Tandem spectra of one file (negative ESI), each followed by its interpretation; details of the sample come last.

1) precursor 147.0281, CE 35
[101.023, 4%]
[90.026, 4%]
[90.017, 11%]
[89.041, 15%]
[89.023, 45%] (C3H5O3-)
[85.028, 12%]
[74.022, 16%]
[73.046, 4%]
[72.991, 15%] (C2HO3-)
[72.016, 9%]
[71.012, 100%] (C3H3O2-)
[59.012, 77%] (C2H3O2-)
[58.004, 5%]
Ion formula probably C5H7O5-. tR 433 s.

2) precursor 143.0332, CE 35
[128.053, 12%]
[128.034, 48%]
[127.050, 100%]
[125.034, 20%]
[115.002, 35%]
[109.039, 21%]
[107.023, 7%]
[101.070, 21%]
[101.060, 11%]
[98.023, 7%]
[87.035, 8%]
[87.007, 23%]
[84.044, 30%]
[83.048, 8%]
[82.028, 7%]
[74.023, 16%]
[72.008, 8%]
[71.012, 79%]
Possibly a dimer of the ion at 71.012. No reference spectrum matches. No formula scored well. Neutral losses: C2H4 to 115.002. Low-mass fragments fit 74.023 C2H4NO2-, 72.008 C2H2NO2-, 71.012 C3H3O2-. Possible markers: 74.023 (glycinate). tR 433 s.

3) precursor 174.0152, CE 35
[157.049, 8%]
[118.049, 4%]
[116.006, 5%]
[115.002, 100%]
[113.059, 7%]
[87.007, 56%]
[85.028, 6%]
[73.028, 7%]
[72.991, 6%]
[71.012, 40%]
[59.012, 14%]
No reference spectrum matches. Formula candidates: C4H4N3O5- (67% of fragment height). If right, neutral C4H5N3O5, [M-H]-. Low-mass fragments fit 115.002 C4H3O4-, 71.012 C3H3O2-, 59.012 C2H3O2-. tR 433 s.

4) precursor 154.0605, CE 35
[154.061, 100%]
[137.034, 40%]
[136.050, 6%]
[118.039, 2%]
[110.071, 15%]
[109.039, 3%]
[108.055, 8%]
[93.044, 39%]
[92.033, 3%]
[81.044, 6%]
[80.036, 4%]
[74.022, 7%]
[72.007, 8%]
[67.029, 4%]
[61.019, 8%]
Composition C6H8N3O2-; not identified further. A better scan would help confirm this. tR 436 s.

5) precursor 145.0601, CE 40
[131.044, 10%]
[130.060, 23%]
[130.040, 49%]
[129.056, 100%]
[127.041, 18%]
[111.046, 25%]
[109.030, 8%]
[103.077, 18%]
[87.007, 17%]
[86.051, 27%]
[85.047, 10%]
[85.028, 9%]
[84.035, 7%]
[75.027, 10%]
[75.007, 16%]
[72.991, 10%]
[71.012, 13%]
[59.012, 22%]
Composition C5H9N2O3-; not identified further. A better scan would help confirm this. Some main peaks are unassigned, so the spectrum may be mixed. tR 439 s.

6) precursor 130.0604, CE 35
[114.026, 6%]
[114.018, 42%]
[113.034, 27%]
[113.023, 44%]
[101.023, 12%]
[95.024, 8%] (C4H3N2O-)
[90.043, 6%]
[89.042, 87%]
[88.039, 54%] (C3H6NO2-)
[87.043, 38%]
[86.031, 14%]
[85.028, 100%]
[75.007, 8%]
[73.028, 29%]
[71.012, 39%]
[70.028, 16%] (C3H4NO-)
[59.012, 8%]
[57.033, 9%]
Ion C4H8N3O2-, likely [M-H]- of C4H9N3O2; structure open. Class: Carboxylic acids and derivatives. A better scan would help confirm this. tR 439 s.
Possible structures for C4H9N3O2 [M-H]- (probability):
2-carbamimidamidopropanoic acid, CC(NC(=N)N)C(=O)O: 0.08
Creatine, CN(CC(=O)O)C(=N)N: 0.06
none of these: 0.86

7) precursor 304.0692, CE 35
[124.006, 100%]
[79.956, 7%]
Ion formula probably C8H18NO9S-. Another ion of the same compound would help confirm this. Some main peaks are unassigned, so the spectrum may be mixed. tR 442 s.

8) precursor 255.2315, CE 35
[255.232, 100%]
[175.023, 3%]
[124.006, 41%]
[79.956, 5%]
Ion C16H31O2-, likely [M-H]- of C16H32O2; structure open. tR 445 s.

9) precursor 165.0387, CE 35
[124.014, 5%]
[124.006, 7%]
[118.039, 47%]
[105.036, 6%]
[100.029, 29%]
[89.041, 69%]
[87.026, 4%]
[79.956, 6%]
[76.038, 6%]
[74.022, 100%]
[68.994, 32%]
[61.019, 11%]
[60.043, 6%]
Ion formula probably C5H9O6-. Another ion of the same compound would help confirm this. Some main peaks are unassigned, so the spectrum may be mixed. tR 448 s.

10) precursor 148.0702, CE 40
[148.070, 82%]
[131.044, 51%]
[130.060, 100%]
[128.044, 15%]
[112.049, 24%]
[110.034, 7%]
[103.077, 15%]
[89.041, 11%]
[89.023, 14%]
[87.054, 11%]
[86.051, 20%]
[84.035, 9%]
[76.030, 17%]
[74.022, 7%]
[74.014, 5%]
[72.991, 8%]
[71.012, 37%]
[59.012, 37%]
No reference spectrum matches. No formula scored well. Neutral losses: NH3 to 131.044, H2O to 130.060, 2 H2O to 112.049. Low-mass fragments fit 89.023 C3H5O3-, 71.012 C3H3O2-, 59.012 C2H3O2-. tR 457 s.

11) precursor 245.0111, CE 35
[245.011, 45%] (C9H9O6S- precursor)
[165.054, 100%] (C9H9O3-)
[121.064, 18%]
[119.049, 28%]
[79.956, 8%]
Ion formula probably C9H9O6S-. This spectrum alone may not be enough to confirm it. tR 460 s.
Possible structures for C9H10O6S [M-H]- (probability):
COc1cc(C(C)=O)ccc1OS(=O)(=O)O (in silico): 0.09
Paeonol sulfate, COc1ccc(C(C)=O)c(OS(=O)(=O)O)c1: 0.03
none of these: 0.88

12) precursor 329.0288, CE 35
[329.029, 11%] (C16H9O8- precursor)
[311.018, 30%]
[301.034, 92%] (C15H9O7-)
[285.040, 6%] (C15H9O6-)
[283.023, 57%]
[271.023, 5%]
[267.029, 17%]
[257.044, 17%] (C14H9O5-)
[255.029, 17%]
[243.029, 6%] (C13H7O5-)
[239.034, 6%]
[237.018, 14%]
[231.029, 5%] (C12H7O5-)
[216.018, 6%]
[214.002, 100%]
[187.986, 8%]
[185.971, 36%]
[99.970, 6%]
Ion formula probably C16H9O8-. This spectrum alone may not be enough to confirm it. tR 466 s.

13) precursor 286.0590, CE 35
[166.016, 100%] (C4H8NO4S-)
[124.006, 5%]
[80.964, 8%] (HO3S-)
[79.956, 7%]
Ion C8H16NO8S-, likely [M-H]- of C8H17NO8S; structure open. tR 466 s.
Possible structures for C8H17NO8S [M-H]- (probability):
O=S(=O)(O)CCNC1OC(CO)C(O)C(O)C1O: 0.11
O=CC(NCCS(=O)(=O)O)C(O)C(O)C(O)CO (in silico): 0.06
O=C(CNCCS(=O)(=O)O)C(O)C(O)C(O)CO: 0.04
none of these: 0.79

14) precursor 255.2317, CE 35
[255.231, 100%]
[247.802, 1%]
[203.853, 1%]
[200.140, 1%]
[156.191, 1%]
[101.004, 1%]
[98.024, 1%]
Ion formula probably C16H31O2-. tR 469 s.

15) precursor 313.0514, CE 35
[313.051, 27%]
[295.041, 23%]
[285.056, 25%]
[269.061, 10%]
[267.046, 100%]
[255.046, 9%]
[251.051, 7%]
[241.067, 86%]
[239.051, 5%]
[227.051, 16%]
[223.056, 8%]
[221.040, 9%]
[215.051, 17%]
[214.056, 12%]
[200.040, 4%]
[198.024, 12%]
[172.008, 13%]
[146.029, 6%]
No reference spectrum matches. Formula candidates: C8H13N2O11- (94% of fragment height); C9H17N2O6S2- (97% of fragment height); C12H13N2O6S- (97% of fragment height). Assuming C8H13N2O11-: fragment formulas: 295.041 C8H11N2O10-, 285.056 C7H13N2O10-, 269.061 C7H13N2O9-, 267.046 C7H11N2O9-, 255.046 C6H11N2O9-, 251.051 C7H11N2O8-, 241.067 C6H13N2O8-, 239.051 C6H11N2O8-, 227.051 C5H11N2O8-, 223.056 C6H11N2O7-, 221.040 C6H9N2O7-, 215.051 C4H11N2O8-, 214.056 C5H12NO8-, 200.040 C4H10NO8-, 198.024 C4H8NO8-, 172.008 C2H6NO8-. Neutral losses: H2O to 295.041, CO to 285.056, CH2O2 to 267.046, C3H2O3 to 227.051. tR 469 s.

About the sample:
Species: Mus musculus
Acquired on: Thermo Q Exactive Orbitrap
This injection: health: diabetic pregnancy (hyperglycemic); genotype: Akita diabetic dam; treatment: 13C-glucose infusion of dam for 3 hours; material: maternal serum; time: embryonic day 18; chromatography: HILIC; SeQuant ZIC-HILIC (150 x 2.1mm,5um)
Title: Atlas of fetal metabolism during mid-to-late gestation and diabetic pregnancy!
